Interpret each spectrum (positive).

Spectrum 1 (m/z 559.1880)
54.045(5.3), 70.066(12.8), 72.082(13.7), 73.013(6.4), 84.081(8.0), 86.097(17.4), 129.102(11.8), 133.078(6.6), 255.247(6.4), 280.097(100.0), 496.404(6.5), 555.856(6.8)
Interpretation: Possibly a dimer of the ion at 280.097. Fragments with one fitting formula: 129.102 C6H13N2O+, 86.097 C5H12N+, 84.081 C5H10N+, 72.082 C4H10N+. Commonly read as 86.097 (leucine or isoleucine immonium), though other structures fit. No confident formula. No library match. tR 2.5 min.

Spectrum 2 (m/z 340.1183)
52.953(1.9), 53.892(2.1), 70.066(5.1) (C4H8N+), 72.081(4.5) (C4H10N+), 84.081(7.0) (C5H10N+), 86.097(9.3), 87.091(2.5), 120.080(2.5) (C8H10N+), 134.934(3.0), 266.080(12.1), 280.098(5.1) (C17H14NO3+ (loss of C2H4O2)), 281.047(4.9), 299.057(4.0), 308.093(6.7) (C18H14NO4+ (loss of CH4O)), 309.100(11.7) (C18H15NO4+•), 310.108(3.6) (C18H16NO4+ (loss of CH2O)), 325.094(19.9) (C18H15NO5+•), 335.367(3.4), 337.896(3.0), 340.118(100.0) (precursor)
Interpretation: Tentative composition C19H18NO5+. tR 2.5 min.

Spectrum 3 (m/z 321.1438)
70.066(12.3) (C4H8N+), 72.081(6.3) (C4H10N+), 84.045(4.1) (C4H6NO+), 84.082(10.8) (C5H10N+), 86.097(9.4) (C5H12N+), 102.055(14.8) (C4H8NO2+), 122.060(59.7) (C7H8NO+), 136.076(100.0) (C8H10NO+), 146.060(25.6) (C9H8NO+), 150.055(84.0) (C8H8NO2+), 164.071(12.8) (C9H10NO2+), 166.087(5.0) (C9H12NO2+), 168.066(17.7) (C8H10NO3+), 174.056(14.0) (C10H8NO2+), 178.086(17.6) (C10H12NO2+), 182.082(5.6) (C9H12NO3+), 226.086(8.3) (C14H12NO2+ (loss of C2H9NO3)), 232.108(7.1), 243.114(9.3) (C14H15N2O2+ (loss of C2H6O3)), 286.106(11.7), 321.142(10.1) (precursor)
Interpretation: Tentative composition C16H21N2O5+. tR 2.5 min.
Ranked candidates for C16H20N2O5 [M+H]+: 7% CC1=C(O)C(=CO)C(CO)=CN1Cc1cnc(C)c(O)c1CO | 4% Cc1ncc(Cc2nc(C)c(O)c(CO)c2CO)c(CO)c1O | 4% Cc1ncc(CO)c(Cc2nc(C)c(O)c(CO)c2CO)c1O | 3% CC1=C(O)C(=CO)C(CO)=CN1Cc1c(CO)cnc(C)c1O | 82% none of these

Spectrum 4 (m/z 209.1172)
67.055(11.7) (C5H7+), 79.055(13.6) (C6H7+), 81.070(6.5) (C6H9+), 91.055(6.7) (C7H7+), 93.071(11.7) (C7H9+), 107.050(5.4) (C7H7O+), 107.086(16.6) (C8H11+), 119.086(12.6) (C9H11+ (loss of C3H6O3)), 121.101(58.6) (C9H13+ (loss of C3H4O3)), 131.086(51.8) (C10H11+ (loss of C2H6O3)), 135.080(7.3) (C9H11O+ (loss of C3H6O2)), 135.117(40.0) (C10H15+ (loss of C2H2O3)), 145.101(71.0) (C11H13+ (loss of CH2O2 + H2O)), 147.080(8.4) (C10H11O+ (loss of C2H6O2)), 149.096(100.0) (C10H13O+ (loss of C2H4O2)), 150.067(5.6), 163.076(4.3) (C10H11O2+ (loss of C2H6O)), 163.112(97.2) (C11H15O+ (loss of CH2O2)), 167.107(24.4) (C10H15O2+ (loss of C2H2O)), 173.096(7.9) (C12H13O+ (loss of 2 H2O)), 191.107(73.0) (C12H15O2+ (loss of H2O)), 209.117(68.6) (precursor)
Interpretation: [M+H-H2O]+ of C12H18O4; a weak lead is 12-hydroxyjasmonic acid, O=C(O)CC1CCC(=O)C1CC=CCCO or something close to it. tR 2.5 min.
Ranked candidates for C12H18O4 [M+H-H2O]+: 22% 12-hydroxyjasmonic acid, O=C(O)CC1CCC(=O)C1CC=CCCO | 6% 4'-hydroxyjasmonic acid, CC(O)C=CCC1C(=O)CCC1CC(=O)O | 72% none of these

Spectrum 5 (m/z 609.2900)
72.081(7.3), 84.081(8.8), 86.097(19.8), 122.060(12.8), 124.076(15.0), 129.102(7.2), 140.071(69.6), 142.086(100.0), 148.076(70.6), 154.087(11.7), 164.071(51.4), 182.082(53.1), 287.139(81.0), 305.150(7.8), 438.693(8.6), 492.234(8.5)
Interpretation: Fragments with one fitting formula: 154.087 C8H12NO2+, 142.086 C7H12NO2+, 140.071 C7H10NO2+, 129.102 C6H13N2O+, 124.076 C7H10NO+, 122.060 C7H8NO+, 86.097 C5H12N+, 84.081 C5H10N+, 72.081 C4H10N+. Commonly read as 86.097 (leucine or isoleucine immonium), though other structures fit. No confident formula. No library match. tR 2.6 min.

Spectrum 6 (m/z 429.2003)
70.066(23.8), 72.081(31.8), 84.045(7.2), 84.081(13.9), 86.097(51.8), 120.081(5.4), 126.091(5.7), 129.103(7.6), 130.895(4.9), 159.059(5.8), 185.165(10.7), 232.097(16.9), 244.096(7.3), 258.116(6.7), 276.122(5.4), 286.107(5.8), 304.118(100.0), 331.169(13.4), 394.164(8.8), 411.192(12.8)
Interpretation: Fragments with one fitting formula: 129.103 C6H13N2O+, 120.081 C8H10N+, 86.097 C5H12N+, 84.081 C5H10N+, 84.045 C4H6NO+, 72.081 C4H10N+. Commonly read as 86.097 (leucine or isoleucine immonium), though other structures fit. No confident formula. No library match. tR 2.6 min.

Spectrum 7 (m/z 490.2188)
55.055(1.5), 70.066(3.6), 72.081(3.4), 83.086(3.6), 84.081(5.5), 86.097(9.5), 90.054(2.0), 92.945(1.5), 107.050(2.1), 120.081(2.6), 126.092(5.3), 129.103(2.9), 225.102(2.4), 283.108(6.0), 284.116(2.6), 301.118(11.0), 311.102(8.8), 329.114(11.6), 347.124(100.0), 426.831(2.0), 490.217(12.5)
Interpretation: Fragments with one fitting formula: 126.092 C7H12NO+, 86.097 C5H12N+, 84.081 C5H10N+. No confident formula. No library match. tR 2.6 min.

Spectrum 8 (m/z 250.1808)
55.055(9.7) (C4H7+), 83.086(5.2) (C6H11+), 84.081(4.4) (C5H10N+), 101.060(18.2) (C5H9O2+), 102.029(5.6), 150.128(55.4) (C10H16N+), 155.015(5.1), 158.097(5.5), 174.091(9.0), 180.103(4.8) (C10H14NO2+ (loss of C5H10)), 186.092(10.6), 204.102(16.9), 250.180(100.0) (precursor)
Interpretation: Tentative composition C15H24NO2+. This scan alone may not settle the call. tR 2.7 min.

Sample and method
Organism or sample type: Homo sapiens
MS platform: Q Exactive
Material: feces
Extract: methanol-water (1:1)
Time: visit T3
Method: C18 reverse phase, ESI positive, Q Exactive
Clinical group: rheumatoid arthritis
Treatment: anti-inflammatory diet
Project: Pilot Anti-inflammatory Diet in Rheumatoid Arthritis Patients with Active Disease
